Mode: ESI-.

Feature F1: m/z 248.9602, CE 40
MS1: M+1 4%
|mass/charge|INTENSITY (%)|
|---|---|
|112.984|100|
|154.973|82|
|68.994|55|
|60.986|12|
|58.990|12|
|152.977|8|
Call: Likely inorganic or metal-containing ion. Elutes at 24 s.

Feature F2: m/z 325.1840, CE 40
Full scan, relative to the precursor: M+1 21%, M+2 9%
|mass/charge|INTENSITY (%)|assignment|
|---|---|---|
|325.184|100|C18H29O3S- precursor|
|183.011|45|C8H7O3S-|
|184.018|4||
|197.027|4|C9H9O3S-|
|301.794|3||
|79.956|2||
|161.963|2||
|160.899|2||
|96.960|2||
Call: C18H29O3S-; most likely C18H30O3S as [M-H]-. No structure assigned. Class: Benzene and substituted derivatives. This scan alone may not settle the call. Elutes at 24 s.
Ranked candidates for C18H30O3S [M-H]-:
- 0.22 4-dodecan-2-ylbenzenesulfonic acid, CCCCCCCCCCC(C)c1ccc(S(=O)(=O)O)cc1
- 0.21 4-dodecan-3-ylbenzenesulfonic acid, CCCCCCCCCC(CC)c1ccc(S(=O)(=O)O)cc1
- 0.04 Dodecylbenzenesulfonic acid, CCCCCCCCCCCCc1ccc(S(=O)(=O)O)cc1
- 0.53 none of these

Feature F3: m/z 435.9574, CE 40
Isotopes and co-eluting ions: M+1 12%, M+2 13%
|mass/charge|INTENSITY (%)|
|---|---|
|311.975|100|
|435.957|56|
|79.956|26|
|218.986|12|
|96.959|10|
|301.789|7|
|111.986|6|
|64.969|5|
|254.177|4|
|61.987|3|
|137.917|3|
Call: Likely inorganic or metal-containing ion. Elutes at 24 s.

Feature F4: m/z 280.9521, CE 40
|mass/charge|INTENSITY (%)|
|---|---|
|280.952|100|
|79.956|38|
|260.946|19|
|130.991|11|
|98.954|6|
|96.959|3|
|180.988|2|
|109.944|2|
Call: Likely inorganic or metal-containing ion. The spectrum may be mixed. Elutes at 24 s.

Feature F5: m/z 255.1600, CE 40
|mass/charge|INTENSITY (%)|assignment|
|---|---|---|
|211.170|100|C13H23O2- (loss of CO2)|
|211.134|21|C12H19O3- (loss of C2H4O)|
|219.845|20||
|96.958|15||
|138.012|12||
|185.813|11||
|183.997|10||
Call: Ion formula probably C14H23O4-. This scan alone may not settle the call. The spectrum may be mixed. Elutes at 25 s.

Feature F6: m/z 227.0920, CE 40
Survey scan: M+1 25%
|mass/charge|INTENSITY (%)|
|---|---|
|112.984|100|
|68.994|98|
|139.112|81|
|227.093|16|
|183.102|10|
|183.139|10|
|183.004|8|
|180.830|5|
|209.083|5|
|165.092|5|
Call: Ion formula C11H15O5-; adduct and structure open. This scan alone may not settle the call. Much of the strong signal is not assigned to this ion. Elutes at 25 s.

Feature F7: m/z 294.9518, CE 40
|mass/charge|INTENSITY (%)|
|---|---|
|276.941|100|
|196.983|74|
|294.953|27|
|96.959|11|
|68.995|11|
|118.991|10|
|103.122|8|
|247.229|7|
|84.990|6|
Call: Likely inorganic or metal-containing ion. Elutes at 25 s.

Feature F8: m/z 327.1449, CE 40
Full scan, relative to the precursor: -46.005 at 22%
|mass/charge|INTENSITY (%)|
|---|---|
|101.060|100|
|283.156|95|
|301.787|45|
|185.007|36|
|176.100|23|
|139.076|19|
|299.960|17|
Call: Ion formula probably C16H23O7-. This scan alone may not settle the call. Elutes at 25 s.

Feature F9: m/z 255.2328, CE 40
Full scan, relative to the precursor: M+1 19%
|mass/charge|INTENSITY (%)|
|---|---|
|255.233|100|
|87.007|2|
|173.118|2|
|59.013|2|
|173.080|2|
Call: Ion formula C16H31O2-; adduct and structure open. This scan alone may not settle the call. Elutes at 26 s.

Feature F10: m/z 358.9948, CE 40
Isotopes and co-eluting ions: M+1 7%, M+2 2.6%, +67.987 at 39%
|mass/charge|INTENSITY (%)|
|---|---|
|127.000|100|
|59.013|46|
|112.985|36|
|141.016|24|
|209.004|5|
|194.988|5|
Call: Likely salt cluster ion: C8H9O8F3Na3-. Elutes at 26 s.

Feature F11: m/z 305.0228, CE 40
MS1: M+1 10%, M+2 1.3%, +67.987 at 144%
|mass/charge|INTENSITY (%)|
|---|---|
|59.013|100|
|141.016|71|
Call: Likely salt cluster ion: C8H12O8Na3-. Elutes at 26 s.

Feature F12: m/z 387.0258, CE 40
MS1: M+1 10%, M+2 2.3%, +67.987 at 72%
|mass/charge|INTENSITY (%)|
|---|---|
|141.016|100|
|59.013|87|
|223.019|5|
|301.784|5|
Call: Likely salt cluster ion: C10H15O10Na4-. Elutes at 26 s.

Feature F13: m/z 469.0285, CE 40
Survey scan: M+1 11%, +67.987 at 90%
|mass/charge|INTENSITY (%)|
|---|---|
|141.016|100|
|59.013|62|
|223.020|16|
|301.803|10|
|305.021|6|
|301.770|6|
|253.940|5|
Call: Likely salt cluster ion: C12H18O12Na5-. Elutes at 27 s.

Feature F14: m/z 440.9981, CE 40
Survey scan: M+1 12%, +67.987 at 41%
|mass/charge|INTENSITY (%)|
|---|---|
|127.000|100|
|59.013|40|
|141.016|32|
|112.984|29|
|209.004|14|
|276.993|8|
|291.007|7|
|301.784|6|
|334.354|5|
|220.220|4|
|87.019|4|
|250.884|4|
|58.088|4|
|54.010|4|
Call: Likely salt cluster ion: C10H12O10F3Na4-. Elutes at 27 s.

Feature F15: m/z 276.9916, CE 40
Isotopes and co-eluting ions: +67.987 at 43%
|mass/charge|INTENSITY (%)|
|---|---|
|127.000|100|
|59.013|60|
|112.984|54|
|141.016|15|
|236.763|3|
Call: Likely magnesium adduct ion: MgC15H6O2Cl-. Elutes at 27 s.

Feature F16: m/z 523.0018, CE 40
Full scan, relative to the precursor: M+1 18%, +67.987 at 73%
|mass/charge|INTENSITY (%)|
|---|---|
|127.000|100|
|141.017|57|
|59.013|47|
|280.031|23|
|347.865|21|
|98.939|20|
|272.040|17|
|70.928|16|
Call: Likely salt cluster ion: C12H15O12F3Na5-. Elutes at 27 s.

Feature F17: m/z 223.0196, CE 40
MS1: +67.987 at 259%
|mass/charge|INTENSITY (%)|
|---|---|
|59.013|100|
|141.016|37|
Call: Likely salt cluster ion: C6H9O6Na2-. This scan alone may not settle the call. Elutes at 27 s.

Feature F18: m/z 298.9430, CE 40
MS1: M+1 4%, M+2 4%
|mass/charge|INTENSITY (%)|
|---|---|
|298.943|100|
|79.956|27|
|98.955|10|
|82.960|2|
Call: Likely inorganic or metal-containing ion. Elutes at 28 s.

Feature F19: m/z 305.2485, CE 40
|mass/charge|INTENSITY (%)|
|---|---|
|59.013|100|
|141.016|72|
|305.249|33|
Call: Ion formula probably C20H33O2-. This scan alone may not settle the call. The spectrum may be mixed. Elutes at 28 s.

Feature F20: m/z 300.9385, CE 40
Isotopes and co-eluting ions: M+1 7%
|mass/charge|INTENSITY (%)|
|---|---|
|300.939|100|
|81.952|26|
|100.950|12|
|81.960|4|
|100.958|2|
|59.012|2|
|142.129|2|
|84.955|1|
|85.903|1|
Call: Likely inorganic or metal-containing ion. Elutes at 28 s.

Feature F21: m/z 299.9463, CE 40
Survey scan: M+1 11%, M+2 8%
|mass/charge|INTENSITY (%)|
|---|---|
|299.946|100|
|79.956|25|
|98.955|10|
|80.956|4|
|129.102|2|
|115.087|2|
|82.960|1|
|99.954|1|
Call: Likely inorganic or metal-containing ion. Elutes at 28 s.

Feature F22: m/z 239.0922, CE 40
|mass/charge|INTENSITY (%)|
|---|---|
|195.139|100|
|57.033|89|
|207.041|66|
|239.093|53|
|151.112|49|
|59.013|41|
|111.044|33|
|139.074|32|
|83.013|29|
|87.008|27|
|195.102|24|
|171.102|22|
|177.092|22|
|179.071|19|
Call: No formula scored well. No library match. The spectrum may be mixed. Elutes at 28 s.

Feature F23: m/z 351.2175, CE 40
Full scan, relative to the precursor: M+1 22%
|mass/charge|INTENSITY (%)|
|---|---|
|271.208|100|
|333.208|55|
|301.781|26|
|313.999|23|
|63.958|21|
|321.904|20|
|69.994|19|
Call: Ion formula C20H31O5-; adduct and structure open. This scan alone may not settle the call. Elutes at 29 s.

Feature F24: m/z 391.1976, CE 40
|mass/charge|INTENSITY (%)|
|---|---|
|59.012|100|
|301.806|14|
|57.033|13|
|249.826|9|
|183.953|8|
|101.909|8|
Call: Ion formula C18H31O9-; adduct and structure open. This scan alone may not settle the call. The spectrum may be mixed. Elutes at 29 s.

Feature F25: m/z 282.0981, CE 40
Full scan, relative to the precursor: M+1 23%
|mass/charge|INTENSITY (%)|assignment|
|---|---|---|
|282.099|100|C13H16NO6- precursor|
|238.108|42|C12H16NO4- (loss of CO2)|
|204.103|19|C12H14NO2- (loss of CH2O4)|
|264.089|16||
|221.106|14|C12H15NO3-•|
|188.071|9|C11H10NO2- (loss of C2H6O4)|
|210.077|6|C10H12NO4- (loss of C3H4O2)|
|202.886|5||
|199.164|5||
|183.083|4||
Call: Ion formula probably C13H16NO6-. Elutes at 29 s.

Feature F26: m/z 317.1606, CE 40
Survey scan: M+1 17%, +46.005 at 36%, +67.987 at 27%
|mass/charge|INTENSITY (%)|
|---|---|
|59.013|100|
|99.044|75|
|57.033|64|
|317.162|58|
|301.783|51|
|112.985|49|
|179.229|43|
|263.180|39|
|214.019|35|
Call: Ion formula C15H25O7-; adduct and structure open. This scan alone may not settle the call. Elutes at 29 s.

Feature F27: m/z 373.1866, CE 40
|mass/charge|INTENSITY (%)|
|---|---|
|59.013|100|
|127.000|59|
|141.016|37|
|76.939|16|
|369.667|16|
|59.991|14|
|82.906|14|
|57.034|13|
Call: Ion formula probably C18H29O8-. This scan alone may not settle the call. Much of the strong signal is not assigned to this ion. The spectrum may be mixed. Elutes at 30 s.

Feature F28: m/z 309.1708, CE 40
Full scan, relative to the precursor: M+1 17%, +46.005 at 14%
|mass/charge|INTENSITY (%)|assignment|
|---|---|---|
|309.171|100|C17H25O5- precursor|
|179.107|86|C11H15O2-|
|219.175|42|C15H23O- (loss of C2H2O4)|
|162.104|40|C11H14O-•|
|99.008|37|C4H3O3-|
|209.155|36|C13H21O2-|
|301.789|34||
|161.097|32|C11H13O-|
|151.076|31|C9H11O2-|
|281.177|27||
|122.036|25||
|180.079|23|C10H12O3-•|
|190.098|23||
|183.139|20|C11H19O2-|
Call: Ion formula probably C17H25O5-. Elutes at 30 s.

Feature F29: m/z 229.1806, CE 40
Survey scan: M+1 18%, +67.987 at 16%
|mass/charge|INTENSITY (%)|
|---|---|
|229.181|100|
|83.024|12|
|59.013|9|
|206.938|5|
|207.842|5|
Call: Ion formula probably C13H25O3-. This scan alone may not settle the call. Elutes at 32 s.

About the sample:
Species: Homo sapiens; Rickettsia parkeri
Mass spectrometer: Thermo Q Exactive HF hybrid Orbitrap
Time: 4 days
Material: A549 cells
Treatment: Rickettsia parkeri infection
Strain: A549
Dataset: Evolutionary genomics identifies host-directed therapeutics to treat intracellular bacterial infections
